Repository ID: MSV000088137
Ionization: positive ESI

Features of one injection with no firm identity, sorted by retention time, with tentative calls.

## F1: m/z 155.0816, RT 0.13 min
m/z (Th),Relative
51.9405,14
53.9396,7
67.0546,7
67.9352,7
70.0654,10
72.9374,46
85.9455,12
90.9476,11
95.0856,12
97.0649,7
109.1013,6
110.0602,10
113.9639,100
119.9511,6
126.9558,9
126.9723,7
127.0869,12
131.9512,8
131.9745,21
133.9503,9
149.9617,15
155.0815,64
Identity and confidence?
C7H11N2O2+; most likely C7H10N2O2 as [M+H]+. No structure assigned. Much of the strong signal is not assigned to this ion.

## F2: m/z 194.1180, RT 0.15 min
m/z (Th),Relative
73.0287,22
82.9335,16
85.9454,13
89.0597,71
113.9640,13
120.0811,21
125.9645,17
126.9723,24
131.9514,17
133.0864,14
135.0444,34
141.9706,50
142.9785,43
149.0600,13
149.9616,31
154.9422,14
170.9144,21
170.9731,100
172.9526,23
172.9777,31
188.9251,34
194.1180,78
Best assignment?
Ion formula probably C11H16NO2+. A better scan would help confirm this. Much of the strong signal is not assigned to this ion.

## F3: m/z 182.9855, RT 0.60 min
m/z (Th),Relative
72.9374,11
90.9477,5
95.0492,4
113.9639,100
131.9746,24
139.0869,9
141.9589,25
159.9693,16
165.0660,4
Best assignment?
Likely inorganic or metal-containing ion.

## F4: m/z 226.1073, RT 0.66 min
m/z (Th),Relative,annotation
55.0547,19,C4H7+
70.0654,11,C4H8N+
82.0652,4,C5H8N+
83.0493,5,C5H7O+
84.0445,16,C4H6NO+
84.0808,4,C5H10N+
101.0598,21,C5H9O2+
101.0710,82,
113.9638,4,
116.0707,24,C5H10NO2+
126.0552,48,C6H8NO2+
131.0567,4,
133.0321,9,
140.0710,4,C7H10NO2+ (C4H6O2 lost)
148.0997,5,
163.1230,4,
180.0657,4,C9H10NO3+ (C2H6O lost)
181.0972,4,
207.1131,13,
208.0968,5,C11H14NO3+ (H2O lost)
209.0923,6,
226.1074,100,precursor
Annotation?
Ion formula probably C11H16NO4+.

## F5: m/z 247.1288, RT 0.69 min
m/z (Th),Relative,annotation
56.0500,18,C3H6N+
69.0702,9,C5H9+
70.0654,8,C4H8N+
86.0965,100,C5H12N+
87.0998,7,
88.0394,61,C3H6NO2+
104.0529,44,
110.0239,9,C5H4NO2+
116.0708,43,C5H10NO2+
132.1022,88,C6H14NO2+
141.1026,32,C7H13N2O+
156.1018,7,C8H14NO2+ (C2H5NO3 lost)
166.0864,29,C9H12NO2+ (CH7NO3 lost)
183.1131,13,C9H15N2O2+ (CH2O2 + H2O lost)
184.0971,7,C9H14NO3+ (CH5NO2 lost)
187.1080,22,C8H15N2O3+ (C2H4O2 lost)
201.1238,67,C9H17N2O3+ (CH2O2 lost)
202.1275,7,
212.0920,23,C10H14NO4+ (H2O + NH3 lost)
215.0889,9,
229.1182,8,C10H17N2O4+ (H2O lost)
247.1290,14,precursor
Annotation?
C10H19N2O5+; most likely C10H18N2O5 as [M+H]+. No structure assigned.
Ranked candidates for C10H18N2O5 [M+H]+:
  aspartylleucine, CC(C)CC(NC(=O)C(N)CC(=O)O)C(=O)O (30%)
  Asp-Ile, CCC(C)C(NC(=O)C(N)CC(=O)O)C(=O)O (23%)
  not listed (47%)

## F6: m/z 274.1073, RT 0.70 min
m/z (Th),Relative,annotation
70.0654,4,C4H8N+
72.0810,3,C4H10N+
81.0337,2,C5H5O+
84.0445,1,C4H6NO+
84.0809,3,C5H10N+
86.0965,5,
95.0490,2,C6H7O+
98.0964,2,
101.0710,3,
102.0550,13,C4H8NO2+
110.0965,2,C7H12N+
111.0443,2,C6H7O2+
114.0916,2,
116.0707,3,C5H10NO2+
119.9938,9,
120.0810,3,C8H10N+
129.1023,2,
138.0917,6,C8H12NO+
157.1335,2,
170.0605,2,C11H8NO+
259.0839,8,C14H13NO4+•
274.1073,100,precursor
What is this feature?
Ion formula probably C15H16NO4+. A better scan would help confirm this.

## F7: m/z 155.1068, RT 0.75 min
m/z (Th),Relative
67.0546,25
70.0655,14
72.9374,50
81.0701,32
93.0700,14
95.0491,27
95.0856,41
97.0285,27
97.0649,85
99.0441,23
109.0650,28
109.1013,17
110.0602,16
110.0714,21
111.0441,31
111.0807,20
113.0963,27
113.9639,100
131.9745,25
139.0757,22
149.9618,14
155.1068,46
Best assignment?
Mass differences fit C2H2O to 113.0963, C2H6O to 109.0650, C4H8 to 99.0441, C2H4O2 to 95.0856. Fragments with one fitting formula: 139.0757 C8H11O2+, 113.0963 C7H13O+, 111.0807 C7H11O+, 111.0441 C6H7O2+, 110.0714 C5H8N3+, 110.0602 C6H8NO+, 109.1013 C8H13+, 109.0650 C7H9O+, 99.0441 C5H7O2+, 97.0649 C6H9O+, 97.0285 C5H5O2+, 95.0856 C7H11+, 95.0491 C6H7O+, 93.0700 C7H9+, 81.0701 C6H9+, 67.0546 C5H7+.

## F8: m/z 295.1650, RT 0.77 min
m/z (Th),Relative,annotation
55.0548,21,C4H7+
55.0560,3,
59.0496,6,C3H7O+
70.0655,10,C4H8N+
72.0811,6,C4H10N+
80.0498,3,C5H6N+
81.0336,7,C5H5O+
83.0493,9,C5H7O+
84.0810,14,C5H10N+
86.0967,8,C5H12N+
91.8888,3,
96.0445,9,C5H6NO+
99.0441,5,C5H7O2+
101.0598,33,C5H9O2+
102.0631,3,
130.0867,11,C6H12NO2+
137.0462,4,
149.1076,14,C9H13N2+
153.0552,3,C8H9O3+
177.1024,19,C10H13N2O+
195.1132,23,C10H15N2O2+
295.1653,100,precursor
Identity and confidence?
Ion formula probably C15H23N2O4+.
